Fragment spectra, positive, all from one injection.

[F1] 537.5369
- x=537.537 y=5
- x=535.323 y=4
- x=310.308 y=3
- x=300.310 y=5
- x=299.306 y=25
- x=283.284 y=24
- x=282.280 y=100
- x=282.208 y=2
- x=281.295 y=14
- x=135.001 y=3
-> [M+H]+ of C34H68N2O2; a weak lead is N-[2-(hexadecanoylamino)ethyl]hexadecanamide, CCCCCCCCCCCCCCCC(=O)NCCNC(=O)CCCCCCCCCCCCCCC or something close to it. Likely class: Fatty Acyls. Estimated probability 0.68. tR 12.0 min.
Annotated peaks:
- 281.295: C18H37N2+
- 282.280: C18H36NO+
- 299.306: C18H39N2O+
- 537.537: precursor
Structure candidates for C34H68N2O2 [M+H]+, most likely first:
- N-[2-(hexadecanoylamino)ethyl]hexadecanamide, CCCCCCCCCCCCCCCC(=O)NCCNC(=O)CCCCCCCCCCCCCCC 0.68
- not listed 0.32

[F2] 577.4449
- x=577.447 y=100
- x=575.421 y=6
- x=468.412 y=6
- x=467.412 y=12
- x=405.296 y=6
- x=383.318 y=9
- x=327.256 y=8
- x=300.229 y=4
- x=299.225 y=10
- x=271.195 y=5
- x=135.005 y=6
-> Tentative composition C33H62NaO6+. A better scan would help confirm this. tR 11.8 min.

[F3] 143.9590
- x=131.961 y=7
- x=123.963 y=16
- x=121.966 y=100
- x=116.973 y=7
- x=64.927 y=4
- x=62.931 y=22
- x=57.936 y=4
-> Reads as inorganic or metal-containing ion. Estimated probability 0.80. tR 11.5 min.

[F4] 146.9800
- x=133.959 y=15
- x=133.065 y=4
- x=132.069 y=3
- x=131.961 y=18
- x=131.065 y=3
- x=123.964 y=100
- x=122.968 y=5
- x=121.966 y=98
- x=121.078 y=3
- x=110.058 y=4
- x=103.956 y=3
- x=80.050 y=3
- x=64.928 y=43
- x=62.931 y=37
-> Reads as inorganic or metal-containing ion. Estimated probability 0.80. tR 13.2 min.

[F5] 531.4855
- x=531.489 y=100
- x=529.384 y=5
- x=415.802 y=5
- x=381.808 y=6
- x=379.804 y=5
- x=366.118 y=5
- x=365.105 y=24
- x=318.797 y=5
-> Composition C32H64N2NaO2+; not identified further. This ion alone may not settle the call. tR 11.2 min.

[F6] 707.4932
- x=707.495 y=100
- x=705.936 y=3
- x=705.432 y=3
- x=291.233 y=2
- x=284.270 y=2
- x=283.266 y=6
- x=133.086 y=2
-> Composition C35H72NaO12+; not identified further. This ion alone may not settle the call. tR 8.1 min.

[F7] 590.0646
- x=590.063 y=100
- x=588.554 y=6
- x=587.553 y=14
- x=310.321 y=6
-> Reads as inorganic or metal-containing ion. A better scan would help confirm this. Estimated probability 0.78. tR 10.7 min.

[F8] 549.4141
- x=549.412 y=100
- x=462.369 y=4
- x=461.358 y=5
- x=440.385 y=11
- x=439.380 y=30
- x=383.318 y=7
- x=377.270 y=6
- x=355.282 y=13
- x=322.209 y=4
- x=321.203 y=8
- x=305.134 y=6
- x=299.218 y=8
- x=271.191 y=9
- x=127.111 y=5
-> Tentative composition C31H58NaO6+. tR 11.3 min.
Annotated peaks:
- 271.191: C15H27O4+
- 299.218: C15H32NaO4+
- 321.203: C17H30NaO4+
- 355.282: C19H40NaO4+
- 439.380: C27H51O4+
- 461.358: C27H50NaO4+ loss of C4H8O2
- 549.412: precursor

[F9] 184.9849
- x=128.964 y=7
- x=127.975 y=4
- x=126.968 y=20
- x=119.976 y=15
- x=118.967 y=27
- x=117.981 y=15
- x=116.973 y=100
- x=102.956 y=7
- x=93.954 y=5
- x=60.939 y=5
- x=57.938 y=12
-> Reads as inorganic or metal-containing ion. Estimated probability 0.80. tR 11.6 min.

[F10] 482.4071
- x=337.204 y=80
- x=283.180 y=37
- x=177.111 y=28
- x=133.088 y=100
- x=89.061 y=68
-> Composition C25H56NO7+; not identified further. A better scan would help confirm this. tR 8.2 min.

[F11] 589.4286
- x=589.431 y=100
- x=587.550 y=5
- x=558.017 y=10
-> Tentative composition C30H62NaO9+. This ion alone may not settle the call. tR 8.5 min.

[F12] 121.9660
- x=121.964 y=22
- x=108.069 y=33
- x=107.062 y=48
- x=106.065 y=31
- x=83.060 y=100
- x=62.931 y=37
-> Reads as inorganic or metal-containing ion. A better scan would help confirm this. Estimated probability 0.74. tR 13.1 min.

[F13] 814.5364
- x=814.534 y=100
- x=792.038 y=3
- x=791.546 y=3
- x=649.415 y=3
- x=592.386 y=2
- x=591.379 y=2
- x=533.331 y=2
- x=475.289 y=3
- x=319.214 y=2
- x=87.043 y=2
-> Composition C47H77NO8P+; not identified further. A better scan would help confirm this. tR 10.6 min.

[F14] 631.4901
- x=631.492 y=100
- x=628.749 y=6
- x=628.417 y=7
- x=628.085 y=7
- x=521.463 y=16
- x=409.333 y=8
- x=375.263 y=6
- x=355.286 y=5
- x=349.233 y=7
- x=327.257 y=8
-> Tentative composition C37H68NaO6+. A better scan would help confirm this. tR 12.5 min.

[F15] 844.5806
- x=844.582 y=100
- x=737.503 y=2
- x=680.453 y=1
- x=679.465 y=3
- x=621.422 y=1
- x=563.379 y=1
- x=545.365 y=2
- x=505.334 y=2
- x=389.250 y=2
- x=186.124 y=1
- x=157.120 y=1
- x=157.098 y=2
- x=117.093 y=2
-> Tentative composition C47H84NNaO8P+. This ion alone may not settle the call. tR 10.5 min.

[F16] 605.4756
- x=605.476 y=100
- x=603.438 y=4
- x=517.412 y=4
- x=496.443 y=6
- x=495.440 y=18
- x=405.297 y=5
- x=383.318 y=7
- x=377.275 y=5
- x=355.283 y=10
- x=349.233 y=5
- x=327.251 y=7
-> Tentative composition C35H66NaO6+. tR 12.5 min.
Annotated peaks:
- 327.251: C17H36NaO4+
- 383.318: C23H43O4+
- 405.297: C23H42NaO4+
- 605.476: precursor

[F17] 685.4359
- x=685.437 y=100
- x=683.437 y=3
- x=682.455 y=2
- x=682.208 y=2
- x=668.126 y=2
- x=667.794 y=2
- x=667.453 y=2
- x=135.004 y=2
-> Composition C42H63NaO4P+; not identified further. This ion alone may not settle the call. tR 11.8 min.

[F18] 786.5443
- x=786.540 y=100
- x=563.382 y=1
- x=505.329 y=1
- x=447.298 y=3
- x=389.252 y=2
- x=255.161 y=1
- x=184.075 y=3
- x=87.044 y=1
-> Tentative composition C46H77NO7P+. A better scan would help confirm this. Estimated probability 0.70. tR 10.1 min.
Annotated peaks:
- 87.044: C4H7O2+
- 184.075: C12H10NO+
- 505.329: C26H50O7P+
- 786.540: precursor

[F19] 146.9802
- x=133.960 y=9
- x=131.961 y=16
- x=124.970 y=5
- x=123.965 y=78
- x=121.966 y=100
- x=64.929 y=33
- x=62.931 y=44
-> Reads as inorganic or metal-containing ion. Estimated probability 0.80. tR 12.3 min.

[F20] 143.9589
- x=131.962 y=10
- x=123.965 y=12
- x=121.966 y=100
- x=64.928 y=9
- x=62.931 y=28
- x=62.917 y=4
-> Reads as inorganic or metal-containing ion. Estimated probability 0.80. tR 12.7 min.

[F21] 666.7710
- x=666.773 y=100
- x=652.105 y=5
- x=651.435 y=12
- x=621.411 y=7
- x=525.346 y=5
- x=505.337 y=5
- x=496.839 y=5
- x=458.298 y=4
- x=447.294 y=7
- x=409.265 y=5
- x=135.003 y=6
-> Reads as inorganic or metal-containing ion. A better scan would help confirm this. Estimated probability 0.65. tR 11.8 min.

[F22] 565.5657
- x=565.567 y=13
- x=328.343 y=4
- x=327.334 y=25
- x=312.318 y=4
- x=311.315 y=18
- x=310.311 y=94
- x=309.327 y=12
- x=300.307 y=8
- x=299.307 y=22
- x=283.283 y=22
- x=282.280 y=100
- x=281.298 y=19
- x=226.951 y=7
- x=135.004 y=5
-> Likely N-[2-(hexadecanoylamino)ethyl]octadecanamide, CCCCCCCCCCCCCCCCCC(=O)NCCNC(=O)CCCCCCCCCCCCCCC or a close isomer (C36H72N2O2, [M+H]+). Likely class: Fatty Acyls. A better scan would help confirm this. Estimated probability 0.71. tR 13.1 min.
Annotated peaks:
- 282.280: C18H36NO+
- 299.307: C18H39N2O+
- 309.327: C20H41N2+
- 310.311: C20H40NO+
- 565.567: precursor
Structure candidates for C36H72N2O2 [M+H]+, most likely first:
- N-[2-(hexadecanoylamino)ethyl]octadecanamide, CCCCCCCCCCCCCCCCCC(=O)NCCNC(=O)CCCCCCCCCCCCCCC 0.71
- not listed 0.29

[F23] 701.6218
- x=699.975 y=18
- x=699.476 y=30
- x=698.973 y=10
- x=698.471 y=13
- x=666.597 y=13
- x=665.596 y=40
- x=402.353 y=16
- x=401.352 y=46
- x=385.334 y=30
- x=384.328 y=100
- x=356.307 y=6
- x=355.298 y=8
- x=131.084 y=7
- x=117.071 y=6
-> Tentative composition C44H81N2O4+. Likely class: Fatty Acyls. Estimated probability 0.67. tR 9.6 min.
Annotated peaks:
- 355.298: C20H39N2O3+
- 384.328: C26H42NO+
- 401.352: C26H45N2O+
- 665.596: C44H77N2O2+ loss of 2 H2O
Structure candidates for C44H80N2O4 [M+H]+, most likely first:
- CCCCCCC(O)CCCCCCCCCCC(=O)NCc1cccc(CNC(=O)CCCCCCCCCCC(O)CCCCCC)c1 0.28
- CCCCCCC(O)CCCCCCCCCCC(=O)NCc1ccc(CNC(=O)CCCCCCCCCCC(O)CCCCCC)cc1 0.17
- CCCCCCCC(O)CCCCCCCCCC(=O)NCc1cccc(CNC(=O)CCCCCCCCCC(O)CCCCCCC)c1 0.03
- not listed 0.52

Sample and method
Source given for the study: food metagenome
Acquired on: maXis
Method: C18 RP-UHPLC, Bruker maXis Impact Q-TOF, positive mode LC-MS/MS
Material: food and beverage
Extract: ethanol
Data set: Global Foodomics dataset 3500
